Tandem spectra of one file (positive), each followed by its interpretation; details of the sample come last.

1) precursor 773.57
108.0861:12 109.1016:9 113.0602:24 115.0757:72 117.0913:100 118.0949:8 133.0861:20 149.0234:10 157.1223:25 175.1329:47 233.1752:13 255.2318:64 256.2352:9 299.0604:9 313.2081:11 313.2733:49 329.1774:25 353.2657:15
Small ions: 117.0913 C6H13O2+, 115.0757 C6H11O2+, 113.0602 C6H9O2+, 109.1016 C8H13+. tR 1945 s.

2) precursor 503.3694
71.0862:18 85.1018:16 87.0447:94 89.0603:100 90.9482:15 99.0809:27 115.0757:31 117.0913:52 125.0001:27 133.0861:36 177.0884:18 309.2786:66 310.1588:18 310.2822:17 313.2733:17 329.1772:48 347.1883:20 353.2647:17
Small ions: 117.0913 C6H13O2+, 115.0757 C6H11O2+, 99.0809 C6H11O+, 89.0603 C4H9O2+, 87.0447 C4H7O2+, 85.1018 C6H13+, 71.0862 C5H11+. Commonly read as 89.0603 (polyethylene glycol unit), though other structures fit. tR 1945 s.

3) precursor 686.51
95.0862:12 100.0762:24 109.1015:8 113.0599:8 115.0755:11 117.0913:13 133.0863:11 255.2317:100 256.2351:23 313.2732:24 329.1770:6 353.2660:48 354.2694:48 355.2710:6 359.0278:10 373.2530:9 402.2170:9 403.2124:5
Small ions: 117.0913 C6H13O2+, 115.0755 C6H11O2+, 113.0599 C6H9O2+, 109.1015 C8H13+, 100.0762 C5H10NO+, 95.0862 C7H11+. tR 1945 s.

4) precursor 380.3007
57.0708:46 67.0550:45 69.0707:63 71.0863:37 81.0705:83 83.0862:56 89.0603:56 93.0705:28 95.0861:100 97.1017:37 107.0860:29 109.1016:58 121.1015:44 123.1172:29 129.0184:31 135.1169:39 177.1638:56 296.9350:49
Small ions: 123.1172 C9H15+, 121.1015 C9H13+, 109.1016 C8H13+, 107.0860 C8H11+, 97.1017 C7H13+, 95.0861 C7H11+, 93.0705 C7H9+, 89.0603 C4H9O2+, 83.0862 C6H11+, 81.0705 C6H9+, 71.0863 C5H11+, 69.0707 C5H9+, 67.0550 C5H7+. Commonly read as 89.0603 (polyethylene glycol unit), though other structures fit. tR 1946 s.

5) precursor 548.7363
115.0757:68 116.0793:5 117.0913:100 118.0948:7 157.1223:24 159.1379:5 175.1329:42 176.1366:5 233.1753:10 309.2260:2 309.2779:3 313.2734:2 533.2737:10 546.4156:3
Small ions: 117.0913 C6H13O2+, 115.0757 C6H11O2+. tR 1946 s.

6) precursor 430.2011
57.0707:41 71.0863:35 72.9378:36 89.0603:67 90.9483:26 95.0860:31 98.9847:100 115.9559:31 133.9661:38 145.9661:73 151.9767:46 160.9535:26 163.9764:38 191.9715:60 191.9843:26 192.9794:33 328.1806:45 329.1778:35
Small ions: 95.0860 C7H11+, 89.0603 C4H9O2+, 71.0863 C5H11+. Commonly read as 89.0603 (polyethylene glycol unit), though other structures fit. tR 1946 s.

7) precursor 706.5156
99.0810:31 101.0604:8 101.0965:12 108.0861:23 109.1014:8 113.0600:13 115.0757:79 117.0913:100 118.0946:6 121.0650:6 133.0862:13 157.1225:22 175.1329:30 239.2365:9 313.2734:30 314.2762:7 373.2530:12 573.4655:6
Small ions: 121.0650 C8H9O+, 117.0913 C6H13O2+, 115.0757 C6H11O2+, 113.0600 C6H9O2+, 109.1014 C8H13+, 101.0965 C6H13O+, 101.0604 C5H9O2+, 99.0810 C6H11O+. tR 1946 s.

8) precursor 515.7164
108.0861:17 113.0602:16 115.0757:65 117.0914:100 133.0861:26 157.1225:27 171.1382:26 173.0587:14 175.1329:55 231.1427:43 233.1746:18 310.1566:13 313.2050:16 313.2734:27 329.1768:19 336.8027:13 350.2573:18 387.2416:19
Small ions: 117.0914 C6H13O2+, 115.0757 C6H11O2+, 113.0602 C6H9O2+. tR 1947 s.

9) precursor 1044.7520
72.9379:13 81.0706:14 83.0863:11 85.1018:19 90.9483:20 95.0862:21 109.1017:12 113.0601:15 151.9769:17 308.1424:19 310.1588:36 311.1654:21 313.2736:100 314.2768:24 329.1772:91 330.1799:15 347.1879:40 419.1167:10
Small ions: 113.0601 C6H9O2+, 109.1017 C8H13+, 95.0862 C7H11+, 85.1018 C6H13+, 83.0863 C6H11+, 81.0706 C6H9+. tR 1947 s.

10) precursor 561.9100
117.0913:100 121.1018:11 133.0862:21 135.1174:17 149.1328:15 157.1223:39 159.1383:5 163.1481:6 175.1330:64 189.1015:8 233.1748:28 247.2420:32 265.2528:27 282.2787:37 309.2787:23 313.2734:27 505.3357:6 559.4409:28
Small ions: 159.1383 C9H19O2+, 149.1328 C11H17+, 135.1174 C10H15+, 121.1018 C9H13+, 117.0913 C6H13O2+. tR 1947 s.

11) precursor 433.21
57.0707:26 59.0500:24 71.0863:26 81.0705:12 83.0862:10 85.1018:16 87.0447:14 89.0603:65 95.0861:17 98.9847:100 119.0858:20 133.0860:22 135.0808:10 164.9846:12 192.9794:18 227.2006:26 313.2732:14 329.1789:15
Small ions: 135.0808 C9H11O+, 119.0858 C9H11+, 95.0861 C7H11+, 89.0603 C4H9O2+, 87.0447 C4H7O2+, 85.1018 C6H13+, 83.0862 C6H11+, 81.0705 C6H9+, 71.0863 C5H11+, 59.0500 C3H7O+. Commonly read as 89.0603 (polyethylene glycol unit), though other structures fit. tR 1947 s.

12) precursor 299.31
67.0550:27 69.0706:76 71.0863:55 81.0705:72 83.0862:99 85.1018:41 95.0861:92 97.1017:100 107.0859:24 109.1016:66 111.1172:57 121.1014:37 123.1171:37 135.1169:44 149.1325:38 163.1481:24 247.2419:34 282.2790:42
Small ions: 97.1017 C7H13+, 95.0861 C7H11+, 85.1018 C6H13+, 83.0862 C6H11+, 81.0705 C6H9+, 71.0863 C5H11+, 69.0706 C5H9+, 67.0550 C5H7+. tR 1948 s.

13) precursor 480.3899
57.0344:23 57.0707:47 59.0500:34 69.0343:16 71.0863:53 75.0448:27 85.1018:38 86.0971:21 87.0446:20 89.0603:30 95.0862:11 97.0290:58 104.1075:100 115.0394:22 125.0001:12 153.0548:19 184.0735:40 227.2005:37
Small ions: 115.0394 C5H7O3+, 104.1075 C5H14NO+, 97.0290 C5H5O2+, 95.0862 C7H11+, 89.0603 C4H9O2+, 87.0446 C4H7O2+, 86.0971 C5H12N+, 85.1018 C6H13+, 75.0448 C3H7O2+, 71.0863 C5H11+, 69.0343 C4H5O+, 59.0500 C3H7O+. Commonly read as 104.1075 (choline), 89.0603 (polyethylene glycol unit), though other structures fit. tR 1949 s.

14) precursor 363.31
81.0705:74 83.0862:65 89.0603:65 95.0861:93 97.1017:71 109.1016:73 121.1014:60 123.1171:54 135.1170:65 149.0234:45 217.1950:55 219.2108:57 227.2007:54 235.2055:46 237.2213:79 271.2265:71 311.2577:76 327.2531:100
Small ions: 135.1170 C10H15+, 123.1171 C9H15+, 121.1014 C9H13+, 109.1016 C8H13+, 97.1017 C7H13+, 95.0861 C7H11+, 89.0603 C4H9O2+, 83.0862 C6H11+, 81.0705 C6H9+. Commonly read as 89.0603 (polyethylene glycol unit), though other structures fit. tR 1949 s.

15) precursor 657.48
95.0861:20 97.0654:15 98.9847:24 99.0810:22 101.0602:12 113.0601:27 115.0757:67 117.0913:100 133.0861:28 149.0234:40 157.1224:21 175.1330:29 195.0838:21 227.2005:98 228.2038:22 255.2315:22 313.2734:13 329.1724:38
Small ions: 117.0913 C6H13O2+, 115.0757 C6H11O2+, 113.0601 C6H9O2+, 101.0602 C5H9O2+, 99.0810 C6H11O+, 97.0654 C6H9O+, 95.0861 C7H11+. tR 1949 s.

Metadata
Source: Theonella swinhoei
MS platform: Q Exactive
Sample metadata: strain: yellow chemotype; material: whole sponge
Project: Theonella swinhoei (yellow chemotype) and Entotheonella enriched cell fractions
